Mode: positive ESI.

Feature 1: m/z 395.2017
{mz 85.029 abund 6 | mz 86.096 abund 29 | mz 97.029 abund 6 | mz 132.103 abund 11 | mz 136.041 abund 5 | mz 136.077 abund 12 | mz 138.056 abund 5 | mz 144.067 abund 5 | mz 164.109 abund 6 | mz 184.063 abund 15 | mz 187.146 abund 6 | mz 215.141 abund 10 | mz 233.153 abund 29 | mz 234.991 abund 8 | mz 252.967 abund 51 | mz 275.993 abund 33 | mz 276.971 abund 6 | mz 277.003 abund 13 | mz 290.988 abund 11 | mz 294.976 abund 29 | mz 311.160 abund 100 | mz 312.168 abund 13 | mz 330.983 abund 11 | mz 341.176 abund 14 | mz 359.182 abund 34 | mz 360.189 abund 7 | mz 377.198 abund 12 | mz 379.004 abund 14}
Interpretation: Ion C16H31N2O9+, likely [M+H]+ of C16H30N2O9; structure open. This scan alone may not settle the call. RT 48 s.
Peaks: 359.182 = C16H27N2O7+; 312.168 = C15H24N2O5+•; 311.160 = C15H23N2O5+; 233.153 = C15H21O2+; 184.063 = C11H8N2O+•; 138.056 = C7H8NO2+; 97.029 = C5H5O2+; 86.096 = C5H12N+; 85.029 = C4H5O2+

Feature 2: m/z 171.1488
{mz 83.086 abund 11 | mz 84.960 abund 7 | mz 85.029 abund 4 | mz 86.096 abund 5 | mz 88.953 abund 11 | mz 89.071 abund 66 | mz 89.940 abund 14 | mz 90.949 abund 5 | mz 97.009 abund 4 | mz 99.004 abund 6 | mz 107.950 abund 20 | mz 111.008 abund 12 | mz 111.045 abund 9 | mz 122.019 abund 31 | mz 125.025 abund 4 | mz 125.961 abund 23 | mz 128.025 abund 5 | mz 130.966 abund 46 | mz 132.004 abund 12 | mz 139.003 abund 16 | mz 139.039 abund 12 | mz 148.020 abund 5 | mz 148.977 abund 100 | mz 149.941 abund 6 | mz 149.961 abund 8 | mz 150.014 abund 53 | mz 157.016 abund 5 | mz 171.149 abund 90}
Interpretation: Ion formula probably C9H19N2O+. The call may need more than this one scan. Much of the strong signal is not assigned to this ion. RT 42 s.

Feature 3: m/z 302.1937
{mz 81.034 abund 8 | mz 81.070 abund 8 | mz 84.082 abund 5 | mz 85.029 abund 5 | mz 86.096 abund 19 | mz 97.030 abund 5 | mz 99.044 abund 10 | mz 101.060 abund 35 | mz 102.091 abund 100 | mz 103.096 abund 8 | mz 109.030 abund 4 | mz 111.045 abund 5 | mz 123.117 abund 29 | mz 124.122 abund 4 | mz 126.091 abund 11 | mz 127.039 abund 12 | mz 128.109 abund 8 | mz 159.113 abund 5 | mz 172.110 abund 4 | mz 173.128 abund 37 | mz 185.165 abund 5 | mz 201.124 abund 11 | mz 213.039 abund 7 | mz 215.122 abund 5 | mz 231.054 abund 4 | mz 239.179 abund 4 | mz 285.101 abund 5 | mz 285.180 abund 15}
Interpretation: Low-mass fragments fit 123.117 C9H15+, 86.096 C5H12N+, 81.070 C6H9+, 81.034 C5H5O+. RT 49 s.

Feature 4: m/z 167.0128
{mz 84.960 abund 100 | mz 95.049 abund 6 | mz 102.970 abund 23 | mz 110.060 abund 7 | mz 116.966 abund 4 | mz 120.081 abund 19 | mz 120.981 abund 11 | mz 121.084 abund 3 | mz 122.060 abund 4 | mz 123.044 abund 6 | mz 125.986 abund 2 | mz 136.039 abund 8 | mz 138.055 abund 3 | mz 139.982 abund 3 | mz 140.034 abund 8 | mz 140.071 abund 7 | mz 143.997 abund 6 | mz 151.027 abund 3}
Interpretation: Likely calcium adduct ion: CaC5H7N2O2+. RT 47 s.

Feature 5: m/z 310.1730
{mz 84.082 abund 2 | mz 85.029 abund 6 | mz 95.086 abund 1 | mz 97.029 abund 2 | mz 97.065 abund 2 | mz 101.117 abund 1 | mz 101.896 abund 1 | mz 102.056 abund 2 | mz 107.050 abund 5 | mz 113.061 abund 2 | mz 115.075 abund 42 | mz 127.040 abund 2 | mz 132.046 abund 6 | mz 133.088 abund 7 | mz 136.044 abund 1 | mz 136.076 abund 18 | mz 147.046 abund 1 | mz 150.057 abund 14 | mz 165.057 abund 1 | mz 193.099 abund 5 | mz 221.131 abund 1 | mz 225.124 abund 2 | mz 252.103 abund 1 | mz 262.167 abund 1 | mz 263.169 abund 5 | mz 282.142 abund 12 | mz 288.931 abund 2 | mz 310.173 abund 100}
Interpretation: Ion C13H25N3NaO4+, likely [M+Na]+ of C13H25N3O4; structure open. Another ion of the same compound would help confirm this. RT 47 s.
Peaks: 310.173 = C13H25N3NaO4+ precursor; 282.142 = C11H21N3NaO4+; 225.124 = C11H17N2O3+; 136.076 = C8H10NO+; 127.040 = C6H7O3+; 115.075 = C6H11O2+; 113.061 = C6H9O2+; 107.050 = C7H7O+; 102.056 = C4H8NO2+; 97.029 = C5H5O2+; 85.029 = C4H5O2+; 84.082 = C5H10N+

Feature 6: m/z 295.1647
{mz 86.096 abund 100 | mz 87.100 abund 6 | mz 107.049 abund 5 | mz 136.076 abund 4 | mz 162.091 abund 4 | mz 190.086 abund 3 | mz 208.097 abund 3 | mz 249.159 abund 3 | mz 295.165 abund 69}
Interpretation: [M+H]+ of C15H22N2O4; a weak lead is Ile-Tyr, CCC(C)C(N)C(=O)NC(Cc1ccc(O)cc1)C(=O)O or something close to it. Likely class: Carboxylic acids and derivatives. RT 40 s.
Peaks: 295.165 = C15H23N2O4+ precursor; 162.091 = C10H12NO+; 107.049 = C7H7O+; 86.096 = C5H12N+
Candidates for C15H22N2O4 [M+H]+, with the chance of each: H-Leu-Tyr-OH, CC(C)CC(N)C(=O)NC(Cc1ccc(O)cc1)C(=O)O: 0.15; Ile-Tyr, CCC(C)C(N)C(=O)NC(Cc1ccc(O)cc1)C(=O)O: 0.05; none of these: 0.80

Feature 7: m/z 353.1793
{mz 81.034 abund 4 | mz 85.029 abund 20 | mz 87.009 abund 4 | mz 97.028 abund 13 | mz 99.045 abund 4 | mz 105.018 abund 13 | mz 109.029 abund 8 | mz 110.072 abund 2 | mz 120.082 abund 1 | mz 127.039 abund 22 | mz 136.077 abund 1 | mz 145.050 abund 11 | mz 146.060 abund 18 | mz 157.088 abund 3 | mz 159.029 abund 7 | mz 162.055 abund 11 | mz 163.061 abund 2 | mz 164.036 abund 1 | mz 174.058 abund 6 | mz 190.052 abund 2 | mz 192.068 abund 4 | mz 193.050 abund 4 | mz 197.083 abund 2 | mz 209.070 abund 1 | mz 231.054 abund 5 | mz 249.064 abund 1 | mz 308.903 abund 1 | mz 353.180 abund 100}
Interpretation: Ion C14H26N4NaO5+, likely [M+Na]+ of C14H26N4O5; structure open. Another ion of the same compound would help confirm this. RT 50 s.
Peaks: 353.180 = C14H26N4NaO5+ precursor; 197.083 = C11H9N4+; 192.068 = C13H8N2+•; 162.055 = C9H8NO2+; 159.029 = C6H7O5+; 157.088 = C11H11N+•; 146.060 = C9H8NO+; 145.050 = C6H9O4+; 136.077 = C8H10NO+; 127.039 = C6H7O3+; 120.082 = C8H10N+; 110.072 = C5H8N3+; 109.029 = C6H5O2+; 105.018 = C3H5O4+; 99.045 = C5H7O2+; 97.028 = C5H5O2+; 87.009 = C3H3O3+; 85.029 = C4H5O2+; 81.034 = C5H5O+

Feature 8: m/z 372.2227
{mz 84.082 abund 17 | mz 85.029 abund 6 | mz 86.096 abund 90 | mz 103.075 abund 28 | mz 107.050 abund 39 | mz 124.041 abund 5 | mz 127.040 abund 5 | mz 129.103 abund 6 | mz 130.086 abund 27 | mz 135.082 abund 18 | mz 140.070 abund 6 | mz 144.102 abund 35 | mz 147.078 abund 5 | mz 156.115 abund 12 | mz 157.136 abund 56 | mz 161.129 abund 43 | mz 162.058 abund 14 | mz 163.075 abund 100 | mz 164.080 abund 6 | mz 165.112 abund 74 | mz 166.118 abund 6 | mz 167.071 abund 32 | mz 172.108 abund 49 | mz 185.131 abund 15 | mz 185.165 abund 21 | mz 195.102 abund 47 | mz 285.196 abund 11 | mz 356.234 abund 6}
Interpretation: Low-mass fragments fit 129.103 C6H13N2O+, 86.096 C5H12N+, 85.029 C4H5O2+, 84.082 C5H10N+. RT 42 s.

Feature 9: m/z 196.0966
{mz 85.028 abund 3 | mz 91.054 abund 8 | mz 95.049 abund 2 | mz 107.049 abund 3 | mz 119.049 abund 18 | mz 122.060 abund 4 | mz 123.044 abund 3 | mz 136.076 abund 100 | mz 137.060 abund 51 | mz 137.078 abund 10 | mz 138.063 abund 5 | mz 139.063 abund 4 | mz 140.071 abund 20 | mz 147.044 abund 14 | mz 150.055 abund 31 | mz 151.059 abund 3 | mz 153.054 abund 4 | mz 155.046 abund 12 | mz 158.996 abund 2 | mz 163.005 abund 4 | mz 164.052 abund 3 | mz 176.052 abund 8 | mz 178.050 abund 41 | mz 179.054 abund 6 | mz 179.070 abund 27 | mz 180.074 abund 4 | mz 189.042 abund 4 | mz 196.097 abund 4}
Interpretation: Likely Tyrosine methyl ester, COC(=O)C(N)Cc1ccc(O)cc1 or a close isomer (C10H13NO3, [M+H]+). RT 42 s.
Peaks: 196.097 = C10H14NO3+ precursor; 179.070 = C10H11O3+; 153.054 = C8H9O3+; 150.055 = C8H8NO2+; 147.044 = C9H7O2+; 140.071 = C7H10NO2+; 137.060 = C8H9O2+; 136.076 = C8H10NO+; 119.049 = C8H7O+; 91.054 = C7H7+
Candidates for C10H13NO3 [M+H]+, with the chance of each: Tyrosine methyl ester, COC(=O)C(N)Cc1ccc(O)cc1: 0.49; none of these: 0.51

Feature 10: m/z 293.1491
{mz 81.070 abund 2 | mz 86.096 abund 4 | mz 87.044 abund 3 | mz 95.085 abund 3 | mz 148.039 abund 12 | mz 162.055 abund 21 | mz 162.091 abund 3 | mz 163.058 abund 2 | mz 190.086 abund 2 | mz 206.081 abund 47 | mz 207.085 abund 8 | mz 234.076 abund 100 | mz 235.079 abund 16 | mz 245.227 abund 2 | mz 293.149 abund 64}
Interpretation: Losses from the precursor: C3H9N to 234.076. Candidate ion formulas, none certain: C15H21N2O4+ (81% of fragment height). RT 52 s.

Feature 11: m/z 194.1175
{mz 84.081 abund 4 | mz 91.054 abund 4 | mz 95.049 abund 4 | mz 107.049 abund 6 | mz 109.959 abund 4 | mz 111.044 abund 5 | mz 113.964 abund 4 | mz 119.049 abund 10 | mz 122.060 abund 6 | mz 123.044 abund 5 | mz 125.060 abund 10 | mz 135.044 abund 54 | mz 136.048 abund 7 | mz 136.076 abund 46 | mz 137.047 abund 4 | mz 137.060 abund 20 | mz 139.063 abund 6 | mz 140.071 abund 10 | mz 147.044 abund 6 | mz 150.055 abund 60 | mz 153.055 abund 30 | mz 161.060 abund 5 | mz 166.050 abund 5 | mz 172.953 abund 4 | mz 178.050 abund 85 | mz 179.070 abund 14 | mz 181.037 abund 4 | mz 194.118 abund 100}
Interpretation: The ion is C11H16NO2+. RT 44 s.
Peaks: 194.118 = C11H16NO2+ precursor; 150.055 = C8H8NO2+; 140.071 = C7H10NO2+; 137.060 = C8H9O2+; 136.076 = C8H10NO+; 135.044 = C8H7O2+; 125.060 = C7H9O2+; 123.044 = C7H7O2+; 122.060 = C7H8NO+; 119.049 = C8H7O+; 111.044 = C6H7O2+; 107.049 = C7H7O+; 95.049 = C6H7O+; 91.054 = C7H7+; 84.081 = C5H10N+

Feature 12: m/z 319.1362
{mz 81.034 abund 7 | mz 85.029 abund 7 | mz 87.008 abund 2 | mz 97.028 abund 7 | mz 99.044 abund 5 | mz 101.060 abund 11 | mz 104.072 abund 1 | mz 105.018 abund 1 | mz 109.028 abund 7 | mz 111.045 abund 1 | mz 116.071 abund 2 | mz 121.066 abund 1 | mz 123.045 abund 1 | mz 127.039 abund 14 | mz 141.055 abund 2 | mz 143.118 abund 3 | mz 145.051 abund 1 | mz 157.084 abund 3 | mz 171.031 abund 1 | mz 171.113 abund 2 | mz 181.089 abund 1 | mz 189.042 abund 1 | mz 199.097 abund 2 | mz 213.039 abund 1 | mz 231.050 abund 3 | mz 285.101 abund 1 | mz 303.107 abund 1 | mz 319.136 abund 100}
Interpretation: Ion C12H24NaO8+, likely [M+Na]+ of C12H24O8; structure open. This scan alone may not settle the call. RT 45 s.
Peaks: 319.136 = C12H24NaO8+ precursor; 303.107 = C11H20NaO8+; 199.097 = C10H15O4+; 157.084 = C6H14NaO3+; 141.055 = C7H9O3+; 127.039 = C6H7O3+; 109.028 = C6H5O2+; 105.018 = C3H5O4+; 101.060 = C5H9O2+; 99.044 = C5H7O2+; 97.028 = C5H5O2+; 87.008 = C3H3O3+; 85.029 = C4H5O2+; 81.034 = C5H5O+

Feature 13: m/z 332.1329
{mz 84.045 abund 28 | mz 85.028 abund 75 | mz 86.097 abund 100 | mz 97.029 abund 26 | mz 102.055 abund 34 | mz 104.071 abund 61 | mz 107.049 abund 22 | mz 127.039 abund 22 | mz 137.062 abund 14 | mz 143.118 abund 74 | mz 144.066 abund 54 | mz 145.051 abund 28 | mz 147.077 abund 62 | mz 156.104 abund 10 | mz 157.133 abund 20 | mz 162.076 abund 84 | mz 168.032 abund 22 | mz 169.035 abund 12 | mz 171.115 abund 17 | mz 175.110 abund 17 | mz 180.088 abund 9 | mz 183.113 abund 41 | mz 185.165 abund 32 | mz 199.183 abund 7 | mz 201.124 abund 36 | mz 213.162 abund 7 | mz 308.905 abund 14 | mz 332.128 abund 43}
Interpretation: Ion formula probably C14H22NO8+. This scan alone may not settle the call. RT 50 s.
Peaks: 169.035 = C4H9O7+; 162.076 = C6H12NO4+; 127.039 = C6H7O3+; 107.049 = C7H7O+; 97.029 = C5H5O2+; 85.028 = C4H5O2+

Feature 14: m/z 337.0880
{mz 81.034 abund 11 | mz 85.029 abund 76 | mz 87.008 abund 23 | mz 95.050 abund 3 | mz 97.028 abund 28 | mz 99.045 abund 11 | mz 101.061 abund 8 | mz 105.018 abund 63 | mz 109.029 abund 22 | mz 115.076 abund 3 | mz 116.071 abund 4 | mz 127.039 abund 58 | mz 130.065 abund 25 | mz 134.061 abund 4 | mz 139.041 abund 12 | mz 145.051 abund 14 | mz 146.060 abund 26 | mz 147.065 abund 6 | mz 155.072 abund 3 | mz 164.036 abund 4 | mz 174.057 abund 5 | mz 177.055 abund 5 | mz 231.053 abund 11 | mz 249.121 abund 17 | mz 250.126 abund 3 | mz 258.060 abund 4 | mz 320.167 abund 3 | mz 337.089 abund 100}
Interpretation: Ion C14H18NaO8+, likely [M+Na]+ of C14H18O8; structure open. This scan alone may not settle the call. RT 48 s.
Peaks: 337.089 = C14H18NaO8+ precursor; 177.055 = C10H9O3+; 127.039 = C6H7O3+; 115.076 = C6H11O2+; 109.029 = C6H5O2+; 105.018 = C3H5O4+; 101.061 = C5H9O2+; 99.045 = C5H7O2+; 97.028 = C5H5O2+; 87.008 = C3H3O3+; 85.029 = C4H5O2+; 81.034 = C5H5O+

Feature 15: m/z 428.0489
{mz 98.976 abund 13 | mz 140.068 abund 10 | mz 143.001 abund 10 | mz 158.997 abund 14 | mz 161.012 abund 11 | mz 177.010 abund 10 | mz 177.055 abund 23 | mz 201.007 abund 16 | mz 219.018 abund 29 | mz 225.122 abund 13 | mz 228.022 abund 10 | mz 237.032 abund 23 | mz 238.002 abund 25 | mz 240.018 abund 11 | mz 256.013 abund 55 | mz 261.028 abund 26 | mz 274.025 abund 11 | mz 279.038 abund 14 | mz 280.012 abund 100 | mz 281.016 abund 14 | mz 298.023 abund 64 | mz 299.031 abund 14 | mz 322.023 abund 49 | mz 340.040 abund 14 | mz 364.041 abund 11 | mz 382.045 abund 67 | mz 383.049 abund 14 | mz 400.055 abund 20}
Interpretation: Likely metal adduct ion. RT 46 s.

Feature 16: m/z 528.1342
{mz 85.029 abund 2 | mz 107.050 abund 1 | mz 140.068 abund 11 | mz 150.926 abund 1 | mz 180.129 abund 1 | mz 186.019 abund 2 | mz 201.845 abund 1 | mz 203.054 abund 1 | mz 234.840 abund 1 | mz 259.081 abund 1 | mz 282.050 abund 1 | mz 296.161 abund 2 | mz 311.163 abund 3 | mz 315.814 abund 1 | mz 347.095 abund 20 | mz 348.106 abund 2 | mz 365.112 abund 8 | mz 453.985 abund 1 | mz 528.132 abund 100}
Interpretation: Likely DIBOA + O-Hex-Hex, O=C1C(OC2OC(CO)C(OC3OC(CO)C(O)C(O)C3O)C(O)C2O)Oc2ccccc2N1O or a close isomer (C20H27NO14, [M+Na]+). Likely class: Benzoxazines. Another ion of the same compound would help confirm this. RT 50 s.
Peaks: 528.132 = C20H27NNaO14+ precursor; 365.112 = C17H19NO8+•; 348.106 = C15H19NNaO7+; 347.095 = C12H20NaO10+; 259.081 = C11H15O7+; 203.054 = C8H11O6+; 140.068 = C5H11NNaO2+; 107.050 = C7H7O+; 85.029 = C4H5O2+

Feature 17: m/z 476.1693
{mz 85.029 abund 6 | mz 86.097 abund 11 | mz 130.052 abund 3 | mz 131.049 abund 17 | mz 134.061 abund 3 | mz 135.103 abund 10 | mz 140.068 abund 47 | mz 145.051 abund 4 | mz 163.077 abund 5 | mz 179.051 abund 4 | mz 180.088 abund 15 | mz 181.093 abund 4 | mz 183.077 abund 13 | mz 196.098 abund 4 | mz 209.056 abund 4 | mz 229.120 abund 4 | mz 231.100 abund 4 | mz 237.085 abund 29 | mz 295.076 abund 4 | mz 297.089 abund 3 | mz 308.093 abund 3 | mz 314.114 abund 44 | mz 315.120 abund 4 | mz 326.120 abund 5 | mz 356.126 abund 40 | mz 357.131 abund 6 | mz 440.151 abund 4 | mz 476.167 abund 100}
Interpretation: Low-mass fragments fit 86.097 C5H12N+, 85.029 C4H5O2+. RT 40 s.

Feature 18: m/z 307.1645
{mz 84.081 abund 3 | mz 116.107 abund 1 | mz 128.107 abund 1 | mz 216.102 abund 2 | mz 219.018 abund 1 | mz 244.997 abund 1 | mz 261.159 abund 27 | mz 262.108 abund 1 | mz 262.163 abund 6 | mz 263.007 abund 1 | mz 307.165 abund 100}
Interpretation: Ion formula probably C16H23N2O4+. This scan alone may not settle the call. RT 40 s.
Peaks: 307.165 = C16H23N2O4+ precursor; 261.159 = C15H21N2O2+; 216.102 = C13H14NO2+; 128.107 = C7H14NO+; 84.081 = C5H10N+

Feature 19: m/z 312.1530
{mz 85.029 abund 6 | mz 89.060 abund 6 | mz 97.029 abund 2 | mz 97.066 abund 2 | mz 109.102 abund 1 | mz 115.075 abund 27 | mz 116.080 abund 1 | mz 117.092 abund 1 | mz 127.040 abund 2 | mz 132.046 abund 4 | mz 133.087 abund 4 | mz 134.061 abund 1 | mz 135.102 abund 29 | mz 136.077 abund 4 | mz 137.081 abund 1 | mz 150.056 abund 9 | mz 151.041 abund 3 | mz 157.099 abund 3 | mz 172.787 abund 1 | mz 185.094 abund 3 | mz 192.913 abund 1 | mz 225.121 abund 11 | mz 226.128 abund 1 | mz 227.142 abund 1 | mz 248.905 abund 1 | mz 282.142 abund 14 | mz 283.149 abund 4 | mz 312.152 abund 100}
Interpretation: Losses from the precursor: CH2O to 282.142. Low-mass fragments fit 135.102 C6H15O3+, 127.040 C6H7O3+, 97.066 C6H9O+, 97.029 C5H5O2+, 89.060 C4H9O2+, 85.029 C4H5O2+. RT 46 s.

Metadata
Species: Zea mays with Bacillus subtilis
Mass spectrometer: Q-Exactive
Study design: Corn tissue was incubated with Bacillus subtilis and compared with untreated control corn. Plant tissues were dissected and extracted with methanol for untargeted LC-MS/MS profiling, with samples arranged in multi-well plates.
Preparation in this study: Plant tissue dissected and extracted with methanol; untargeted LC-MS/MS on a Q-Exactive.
Material: corn plant tissue
Extract: methanol
Treatment: Bacillus subtilis inoculation
Title: Corn-Bacillus Interaction V
Tags: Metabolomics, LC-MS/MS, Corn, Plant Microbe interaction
